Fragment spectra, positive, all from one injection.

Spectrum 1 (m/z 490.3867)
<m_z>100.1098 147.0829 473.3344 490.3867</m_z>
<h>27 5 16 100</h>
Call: Best ion formula, uncertain: C30H52NO4+. A better scan would help confirm this. Retention time: 427 s.

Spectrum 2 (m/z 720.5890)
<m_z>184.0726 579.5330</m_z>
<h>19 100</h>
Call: Probably PC O-32:0, C40H82NO7P, as [M+H]+. Estimated probability 0.81. Retention time: 427 s.
Peak formulas, by exact mass: m/z 579.5330 C37H71O4+; m/z 184.0726 C5H15NO4P+

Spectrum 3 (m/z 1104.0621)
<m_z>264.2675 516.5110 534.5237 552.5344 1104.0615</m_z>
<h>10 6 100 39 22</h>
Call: Best ion formula, uncertain: C70H139N2O6+. Some main peaks are unassigned, so the spectrum may be mixed. Retention time: 428 s.

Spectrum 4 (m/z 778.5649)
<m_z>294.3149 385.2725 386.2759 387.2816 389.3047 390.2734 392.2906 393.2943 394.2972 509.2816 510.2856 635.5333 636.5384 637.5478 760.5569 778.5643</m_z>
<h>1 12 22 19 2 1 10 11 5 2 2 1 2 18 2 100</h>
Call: Best ion formula, uncertain: C45H79NO7P+. Class: Glycerophospholipids. What was isolated is the M+2 isotope of that ion. Estimated probability 0.86. Retention time: 430 s.

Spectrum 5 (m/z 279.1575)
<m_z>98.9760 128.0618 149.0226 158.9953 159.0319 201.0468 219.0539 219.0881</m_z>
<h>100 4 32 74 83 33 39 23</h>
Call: Reads as calcium adduct ion (CaC10H27N2O4+). Estimated probability 0.73. Retention time: 431 s.

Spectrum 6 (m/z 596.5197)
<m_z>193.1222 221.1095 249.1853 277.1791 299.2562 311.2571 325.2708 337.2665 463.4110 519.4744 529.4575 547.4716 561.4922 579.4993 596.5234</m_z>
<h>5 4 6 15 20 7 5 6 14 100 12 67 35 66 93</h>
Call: Best ion formula, uncertain: C36H70NO5+. Estimated probability 0.62. Retention time: 434 s.
Peak formulas, by exact mass: m/z 596.5234 C36H70NO5+ precursor; m/z 579.4993 C36H67O5+; m/z 547.4716 C35H63O4+; m/z 529.4575 C35H61O3+; m/z 519.4744 C34H63O3+; m/z 463.4110 C30H55O3+; m/z 311.2571 C19H35O3+; m/z 299.2562 C18H35O3+; m/z 277.1791 C17H25O3+; m/z 249.1853 C16H25O2+; m/z 193.1222 C12H17O2+

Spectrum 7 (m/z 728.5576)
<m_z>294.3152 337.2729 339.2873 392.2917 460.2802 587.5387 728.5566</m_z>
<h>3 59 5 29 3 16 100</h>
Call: A weak lead: PE O-36:3, C41H78NO7P, [M+H]+. Estimated probability 0.52. Retention time: 437 s.
Peak formulas, by exact mass: m/z 728.5566 C41H79NO7P+ precursor; m/z 587.5387 C39H71O3+; m/z 460.2802 C23H43NO6P+; m/z 339.2873 C21H39O3+; m/z 337.2729 C21H37O3+; m/z 294.3152 C20H40N+

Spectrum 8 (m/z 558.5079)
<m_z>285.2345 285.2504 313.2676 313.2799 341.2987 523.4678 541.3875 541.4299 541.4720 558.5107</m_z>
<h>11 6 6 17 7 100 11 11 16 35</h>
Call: Ion formula C33H68NO5+; adduct and structure open. A better scan would help confirm this. Retention time: 442 s.

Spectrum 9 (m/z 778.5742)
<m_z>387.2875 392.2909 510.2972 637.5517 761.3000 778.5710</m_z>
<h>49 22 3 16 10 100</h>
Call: A weak lead: PE O-40:6, C45H80NO7P, [M+H]+. Estimated probability 0.54. Retention time: 443 s.
Peak formulas, by exact mass: m/z 778.5710 C45H81NO7P+ precursor; m/z 510.2972 C27H45NO6P+; m/z 392.2909 C20H43NO4P+; m/z 387.2875 C25H39O3+

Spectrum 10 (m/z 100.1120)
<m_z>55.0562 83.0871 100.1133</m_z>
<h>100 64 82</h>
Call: Ion formula C6H14N+; adduct and structure open. A better scan would help confirm this. Retention time: 452 s.

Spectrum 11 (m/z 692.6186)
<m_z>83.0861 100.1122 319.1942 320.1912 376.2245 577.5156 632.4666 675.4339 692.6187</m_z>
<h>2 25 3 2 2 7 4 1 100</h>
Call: Ion C43H82NO5+, likely [M+H]+ of C43H81NO5; structure open. Estimated probability 0.80. Retention time: 453 s.
Peak formulas, by exact mass: m/z 692.6187 C43H82NO5+ precursor; m/z 577.5156 C37H69O4+; m/z 100.1122 C6H14N+; m/z 83.0861 C6H11+

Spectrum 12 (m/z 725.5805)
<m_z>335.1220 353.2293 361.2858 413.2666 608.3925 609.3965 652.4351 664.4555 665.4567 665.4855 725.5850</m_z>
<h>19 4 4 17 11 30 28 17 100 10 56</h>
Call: Ion formula C45H77N2O5+; adduct and structure open. This ion alone may not settle the call. Some main peaks are unassigned, so the spectrum may be mixed. Retention time: 453 s.

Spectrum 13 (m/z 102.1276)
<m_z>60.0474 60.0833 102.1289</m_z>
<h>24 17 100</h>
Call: Best ion formula, uncertain: C6H16N+. Retention time: 454 s.

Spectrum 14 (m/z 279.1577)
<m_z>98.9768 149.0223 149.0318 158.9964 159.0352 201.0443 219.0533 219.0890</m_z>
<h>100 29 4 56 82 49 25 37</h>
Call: Reads as calcium adduct ion (CaC10H27N2O4+). Estimated probability 0.73. Retention time: 455 s.

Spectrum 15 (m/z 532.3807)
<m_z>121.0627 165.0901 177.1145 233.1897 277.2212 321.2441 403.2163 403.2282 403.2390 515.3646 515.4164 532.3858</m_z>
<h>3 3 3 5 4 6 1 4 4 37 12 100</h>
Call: Ion formula C28H54NO8+; adduct and structure open. A better scan would help confirm this. Retention time: 455 s.

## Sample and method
Organism or sample type: Rattus norvegicus
Study design: Rats selectively bred for low (LCR) or high (HCR) running capacity were sampled at rest or after 10 minutes of exercise. Mitochondria isolated from gastrocnemius muscle were profiled by lipidomics-style LC-MS. The design compares exercise versus rest and the two lines.
Run details: method: positive mode; treatment: rest (no exercise); strain: high capacity runner (HCR); material: isolated skeletal muscle mitochondria (gastrocnemius)
Title: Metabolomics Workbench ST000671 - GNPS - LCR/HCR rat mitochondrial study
